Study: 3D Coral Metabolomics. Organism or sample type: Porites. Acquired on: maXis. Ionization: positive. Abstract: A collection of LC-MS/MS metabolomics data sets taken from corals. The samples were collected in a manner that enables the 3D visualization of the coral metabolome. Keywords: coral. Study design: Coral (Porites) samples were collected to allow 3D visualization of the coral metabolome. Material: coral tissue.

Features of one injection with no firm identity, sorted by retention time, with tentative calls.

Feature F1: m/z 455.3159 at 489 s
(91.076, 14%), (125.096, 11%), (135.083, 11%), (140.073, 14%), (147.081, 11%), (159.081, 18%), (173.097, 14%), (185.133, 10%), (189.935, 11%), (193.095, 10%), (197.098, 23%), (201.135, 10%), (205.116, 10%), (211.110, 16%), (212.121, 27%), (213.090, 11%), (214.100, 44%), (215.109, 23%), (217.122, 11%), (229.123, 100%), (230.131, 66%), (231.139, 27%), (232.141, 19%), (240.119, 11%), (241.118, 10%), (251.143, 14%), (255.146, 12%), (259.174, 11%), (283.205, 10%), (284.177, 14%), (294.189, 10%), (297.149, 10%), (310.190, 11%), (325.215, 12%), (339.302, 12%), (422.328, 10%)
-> Ion formula probably C29H43O4+.
Peak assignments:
- 339.302 C25H39+
- 325.215 C22H29O2+
- 297.149 C19H21O3+
- 283.205 C20H27O+
- 251.143 C18H19O+
- 231.139 C15H19O2+
- 229.123 C15H17O2+
- 217.122 C14H17O2+
- 213.090 C14H13O2+
- 211.110 C15H15O+
- 185.133 C14H17+
- 173.097 C12H13O+
- 159.081 C11H11O+
- 147.081 C10H11O+
- 125.096 C8H13O+
- 91.076 C4H11O2+

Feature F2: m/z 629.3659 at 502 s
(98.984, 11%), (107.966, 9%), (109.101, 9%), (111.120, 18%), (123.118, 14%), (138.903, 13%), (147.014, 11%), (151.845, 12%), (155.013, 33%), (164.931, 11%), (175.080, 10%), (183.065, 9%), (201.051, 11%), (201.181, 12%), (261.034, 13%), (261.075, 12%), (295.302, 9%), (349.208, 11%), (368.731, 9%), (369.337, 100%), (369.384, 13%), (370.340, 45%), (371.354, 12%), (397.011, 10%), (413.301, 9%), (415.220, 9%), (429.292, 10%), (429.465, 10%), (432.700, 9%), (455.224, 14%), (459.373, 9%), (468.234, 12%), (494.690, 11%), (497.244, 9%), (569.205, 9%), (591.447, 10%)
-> Tentatively the lipid LPI 20:0 (C29H57O12P, [M+H]+).

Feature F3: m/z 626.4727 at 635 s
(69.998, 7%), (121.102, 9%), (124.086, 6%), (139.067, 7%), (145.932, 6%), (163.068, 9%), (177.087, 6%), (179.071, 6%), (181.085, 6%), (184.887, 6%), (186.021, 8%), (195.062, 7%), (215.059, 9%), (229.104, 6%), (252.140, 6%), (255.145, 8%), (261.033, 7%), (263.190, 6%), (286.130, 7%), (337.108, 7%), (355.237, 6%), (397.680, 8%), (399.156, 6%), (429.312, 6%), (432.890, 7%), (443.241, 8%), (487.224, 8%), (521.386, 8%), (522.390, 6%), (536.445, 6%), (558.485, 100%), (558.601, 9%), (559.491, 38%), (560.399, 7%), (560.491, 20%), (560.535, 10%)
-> Small ions: 121.102 C9H13+.
